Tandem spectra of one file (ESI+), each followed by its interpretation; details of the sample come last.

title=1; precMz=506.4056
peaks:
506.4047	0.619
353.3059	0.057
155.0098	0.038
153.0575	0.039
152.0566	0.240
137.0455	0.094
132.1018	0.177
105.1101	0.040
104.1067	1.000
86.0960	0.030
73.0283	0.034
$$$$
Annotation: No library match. Candidate ion formulas, none certain: C27H56NO7+ (54% of fragment height). Fragments with one fitting formula: 132.1018 C6H14NO2+, 104.1067 C5H14NO+. Elutes at 13.4 min.

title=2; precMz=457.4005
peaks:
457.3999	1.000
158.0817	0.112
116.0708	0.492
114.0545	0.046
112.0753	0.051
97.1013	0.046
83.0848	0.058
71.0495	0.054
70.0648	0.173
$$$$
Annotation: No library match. Candidate ion formulas, none certain: C26H53N2O4+ (100% of fragment height). Top candidate: [M+H]+ of C26H52N2O4. Assuming C26H53N2O4+: main product ions: 158.0817 C7H12NO3+, 116.0708 C5H10NO2+, 114.0545 C5H8NO2+, 112.0753 C6H10NO+, 97.1013 C7H13+, 83.0848 C6H11+, 71.0495 C4H7O+, 70.0648 C4H8N+. Elutes at 13.2 min.

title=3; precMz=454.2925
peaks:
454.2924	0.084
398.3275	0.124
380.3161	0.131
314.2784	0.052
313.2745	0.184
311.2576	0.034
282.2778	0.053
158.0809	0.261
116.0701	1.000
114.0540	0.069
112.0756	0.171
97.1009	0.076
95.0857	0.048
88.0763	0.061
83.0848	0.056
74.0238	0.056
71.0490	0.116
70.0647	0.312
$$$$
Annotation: A weak lead: LPE 16:0, C21H44NO7P, [M+H]+. A better scan would help confirm this. Confidence 0.64. Elutes at 13.0 min.
Peaks: 454.2924 C21H45NO7P+ (precursor) | 313.2745 C19H37O3+ | 282.2778 C18H36NO+ | 158.0809 C7H12NO3+ | 116.0701 C5H10NO2+ | 114.0540 C5H8NO2+ | 112.0756 C6H10NO+ | 97.1009 C7H13+ | 95.0857 C7H11+ | 88.0763 C4H10NO+ | 83.0848 C6H11+ | 74.0238 C2H4NO2+ | 71.0490 C4H7O+ | 70.0647 C4H8N+

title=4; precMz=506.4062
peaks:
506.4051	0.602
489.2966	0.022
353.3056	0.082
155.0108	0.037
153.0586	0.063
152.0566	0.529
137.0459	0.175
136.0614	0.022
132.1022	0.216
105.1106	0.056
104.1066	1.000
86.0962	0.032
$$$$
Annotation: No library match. No confident formula. Fragments with one fitting formula: 132.1022 C6H14NO2+, 104.1066 C5H14NO+. Elutes at 13.3 min.

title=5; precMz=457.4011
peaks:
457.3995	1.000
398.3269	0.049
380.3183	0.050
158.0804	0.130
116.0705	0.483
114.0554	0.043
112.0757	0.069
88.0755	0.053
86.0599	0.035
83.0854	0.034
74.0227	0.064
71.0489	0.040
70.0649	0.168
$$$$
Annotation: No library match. Candidate ion formulas, none certain: C26H53N2O4+ (86% of fragment height). Top candidate: [M+H]+ of C26H52N2O4. Assuming C26H53N2O4+: assigned ions: 398.3269 C23H44NO4+, 158.0804 C7H12NO3+, 116.0705 C5H10NO2+, 114.0554 C5H8NO2+, 112.0757 C6H10NO+, 88.0755 C4H10NO+, 86.0599 C4H8NO+, 83.0854 C6H11+, 74.0227 C2H4NO2+, 71.0489 C4H7O+, 70.0649 C4H8N+. Mass differences fit C3H9N to 398.3269. Elutes at 13.2 min.

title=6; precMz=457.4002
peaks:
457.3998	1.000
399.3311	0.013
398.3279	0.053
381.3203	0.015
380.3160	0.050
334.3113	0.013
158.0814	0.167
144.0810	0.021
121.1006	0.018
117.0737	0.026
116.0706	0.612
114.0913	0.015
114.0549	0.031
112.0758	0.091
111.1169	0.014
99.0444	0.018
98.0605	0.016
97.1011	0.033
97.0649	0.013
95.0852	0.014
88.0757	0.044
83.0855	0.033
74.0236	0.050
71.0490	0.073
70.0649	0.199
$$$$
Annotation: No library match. Candidate ion formulas, none certain: C26H53N2O4+ (94% of fragment height). Top candidate: [M+H]+ of C26H52N2O4. Assuming C26H53N2O4+: main product ions: 398.3279 C23H44NO4+, 380.3160 C23H42NO3+, 158.0814 C7H12NO3+, 116.0706 C5H10NO2+, 114.0549 C5H8NO2+, 112.0758 C6H10NO+, 97.1011 C7H13+, 88.0757 C4H10NO+, 83.0855 C6H11+, 74.0236 C2H4NO2+, 71.0490 C4H7O+, 70.0649 C4H8N+. Elutes at 13.0 min.

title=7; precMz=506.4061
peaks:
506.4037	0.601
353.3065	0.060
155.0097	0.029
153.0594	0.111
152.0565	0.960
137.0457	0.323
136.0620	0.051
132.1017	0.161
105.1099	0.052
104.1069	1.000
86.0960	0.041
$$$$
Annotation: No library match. No confident formula. Fragments with one fitting formula: 137.0457 C5H5N4O+, 104.1069 C5H14NO+. Elutes at 13.3 min.

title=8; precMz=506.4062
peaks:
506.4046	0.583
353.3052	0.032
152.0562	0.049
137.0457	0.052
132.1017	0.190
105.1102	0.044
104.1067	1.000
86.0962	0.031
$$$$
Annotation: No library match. Candidate ion formulas, none certain: C27H56NO7+ (64% of fragment height). Fragments with one fitting formula: 104.1067 C5H14NO+. Elutes at 13.4 min.

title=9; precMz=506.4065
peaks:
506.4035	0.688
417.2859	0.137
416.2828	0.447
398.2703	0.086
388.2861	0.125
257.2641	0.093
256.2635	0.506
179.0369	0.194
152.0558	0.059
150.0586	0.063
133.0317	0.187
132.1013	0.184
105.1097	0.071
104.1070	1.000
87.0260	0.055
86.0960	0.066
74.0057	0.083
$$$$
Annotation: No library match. No confident formula. Fragments with one fitting formula: 104.1070 C5H14NO+, 86.0960 C5H12N+. Elutes at 13.6 min.

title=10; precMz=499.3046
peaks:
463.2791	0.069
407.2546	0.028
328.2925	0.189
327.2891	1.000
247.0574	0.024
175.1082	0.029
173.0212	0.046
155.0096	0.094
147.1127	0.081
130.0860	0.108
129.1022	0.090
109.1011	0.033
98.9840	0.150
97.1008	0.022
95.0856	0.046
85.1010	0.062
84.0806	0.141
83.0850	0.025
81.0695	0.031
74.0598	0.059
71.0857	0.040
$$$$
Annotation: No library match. No confident formula. Fragments with one fitting formula: 147.1127 C6H15N2O2+, 129.1022 C6H13N2O+, 85.1010 C6H13+, 84.0806 C5H10N+, 74.0598 C3H8NO+. Elutes at 13.1 min.

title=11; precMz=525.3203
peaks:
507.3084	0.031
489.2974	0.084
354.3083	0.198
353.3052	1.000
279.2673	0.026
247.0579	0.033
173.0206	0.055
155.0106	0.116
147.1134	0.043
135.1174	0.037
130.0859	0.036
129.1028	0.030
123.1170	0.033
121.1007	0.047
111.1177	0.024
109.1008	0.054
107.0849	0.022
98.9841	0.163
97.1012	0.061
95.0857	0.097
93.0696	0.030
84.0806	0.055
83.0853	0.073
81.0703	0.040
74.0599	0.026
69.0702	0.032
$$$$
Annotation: Likely formula C25H49O9P ([M+H]+, ion C25H50O9P+). Confidence 0.96. Elutes at 13.3 min.
Peaks: 489.2974 C25H46O7P+ loss of 2 H2O | 353.3052 C22H41O3+ | 173.0206 C3H10O6P+ | 155.0106 C3H8O5P+ | 121.1007 C9H13+ | 109.1008 C8H13+ | 98.9841 H4O4P+ | 97.1012 C7H13+ | 95.0857 C7H11+ | 83.0853 C6H11+

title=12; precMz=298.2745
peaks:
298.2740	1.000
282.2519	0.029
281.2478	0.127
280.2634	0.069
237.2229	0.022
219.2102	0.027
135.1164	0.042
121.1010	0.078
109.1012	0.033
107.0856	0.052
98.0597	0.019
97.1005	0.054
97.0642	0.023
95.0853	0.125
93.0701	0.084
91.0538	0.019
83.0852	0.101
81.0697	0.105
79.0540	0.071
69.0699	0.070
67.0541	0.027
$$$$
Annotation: A weak lead: NAE 16:1, C18H35NO2, [M+H]+. Confidence 0.93. Elutes at 13.4 min.
Peaks: 298.2740 C18H36NO2+ (precursor) | 281.2478 C18H33O2+ loss of NH3 | 280.2634 C18H34NO+ loss of H2O | 219.2102 C16H27+ loss of C2H9NO2 | 135.1164 C10H15+ | 121.1010 C9H13+ | 109.1012 C8H13+ | 107.0856 C8H11+ | 98.0597 C5H8NO+ | 97.1005 C7H13+ | 97.0642 C6H9O+ | 95.0853 C7H11+ | 93.0701 C7H9+ | 91.0538 C7H7+ | 83.0852 C6H11+ | 81.0697 C6H9+ | 79.0540 C6H7+ | 69.0699 C5H9+ | 67.0541 C5H7+

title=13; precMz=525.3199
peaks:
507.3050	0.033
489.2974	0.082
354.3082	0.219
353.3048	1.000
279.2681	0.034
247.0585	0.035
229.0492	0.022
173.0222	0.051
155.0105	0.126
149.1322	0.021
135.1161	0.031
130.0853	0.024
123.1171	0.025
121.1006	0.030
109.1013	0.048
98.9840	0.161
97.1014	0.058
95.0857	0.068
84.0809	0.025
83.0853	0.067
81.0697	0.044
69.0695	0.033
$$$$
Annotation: Likely formula C25H49O9P ([M+H]+, ion C25H50O9P+). Confidence 0.96. Elutes at 13.4 min.
Peaks: 489.2974 C25H46O7P+ loss of 2 H2O | 353.3048 C22H41O3+ | 155.0105 C3H8O5P+ | 109.1013 C8H13+ | 98.9840 H4O4P+ | 97.1014 C7H13+ | 95.0857 C7H11+ | 83.0853 C6H11+ | 81.0697 C6H9+

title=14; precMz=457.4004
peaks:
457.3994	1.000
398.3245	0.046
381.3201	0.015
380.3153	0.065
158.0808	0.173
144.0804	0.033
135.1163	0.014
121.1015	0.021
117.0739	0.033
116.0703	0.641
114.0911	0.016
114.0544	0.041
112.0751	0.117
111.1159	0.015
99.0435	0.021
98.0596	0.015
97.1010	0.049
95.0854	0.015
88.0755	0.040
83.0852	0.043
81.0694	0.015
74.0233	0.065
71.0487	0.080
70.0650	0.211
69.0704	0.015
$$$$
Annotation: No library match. Candidate ion formulas, none certain: C26H53N2O4+ (94% of fragment height). Top candidate: [M+H]+ of C26H52N2O4. Assuming C26H53N2O4+: fragment formulas: 398.3245 C23H44NO4+, 380.3153 C23H42NO3+, 158.0808 C7H12NO3+, 144.0804 C10H10N+, 116.0703 C5H10NO2+, 114.0544 C5H8NO2+, 112.0751 C6H10NO+, 97.1010 C7H13+, 88.0755 C4H10NO+, 83.0852 C6H11+, 74.0233 C2H4NO2+, 71.0487 C4H7O+, 70.0650 C4H8N+. Elutes at 12.9 min.

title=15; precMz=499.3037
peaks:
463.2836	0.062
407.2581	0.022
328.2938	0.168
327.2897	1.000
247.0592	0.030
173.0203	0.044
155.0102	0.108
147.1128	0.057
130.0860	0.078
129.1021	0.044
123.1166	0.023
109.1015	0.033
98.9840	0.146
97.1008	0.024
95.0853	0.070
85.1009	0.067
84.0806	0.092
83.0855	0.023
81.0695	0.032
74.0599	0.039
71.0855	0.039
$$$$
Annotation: A weak lead: LPG 17:0, C23H47O9P, [M+H]+. Confidence 0.68. Elutes at 13.1 min.
Peaks: 463.2836 C23H44O7P+ loss of 2 H2O | 327.2897 C20H39O3+ | 173.0203 C3H10O6P+ | 155.0102 C3H8O5P+ | 98.9840 H4O4P+ | 95.0853 C7H11+ | 85.1009 C6H13+

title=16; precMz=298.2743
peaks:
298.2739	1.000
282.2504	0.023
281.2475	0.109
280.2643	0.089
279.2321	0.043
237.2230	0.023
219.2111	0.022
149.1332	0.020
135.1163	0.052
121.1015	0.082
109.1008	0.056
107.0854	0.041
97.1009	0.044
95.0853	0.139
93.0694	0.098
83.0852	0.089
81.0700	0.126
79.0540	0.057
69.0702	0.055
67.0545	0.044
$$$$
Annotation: A weak lead: NAE 16:1, C18H35NO2, [M+H]+. Confidence 0.93. Elutes at 13.6 min.
Peaks: 298.2739 C18H36NO2+ (precursor) | 281.2475 C18H33O2+ loss of NH3 | 280.2643 C18H34NO+ loss of H2O | 219.2111 C16H27+ loss of C2H9NO2 | 149.1332 C11H17+ | 135.1163 C10H15+ | 121.1015 C9H13+ | 109.1008 C8H13+ | 107.0854 C8H11+ | 97.1009 C7H13+ | 95.0853 C7H11+ | 93.0694 C7H9+ | 83.0852 C6H11+ | 81.0700 C6H9+ | 79.0540 C6H7+ | 69.0702 C5H9+ | 67.0545 C5H7+

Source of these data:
Species: Vibrio coralliilyticus
Mass spectrometer: impact II
Extract: dried (lyophilized) material
Material: bacterial culture from coral isolate
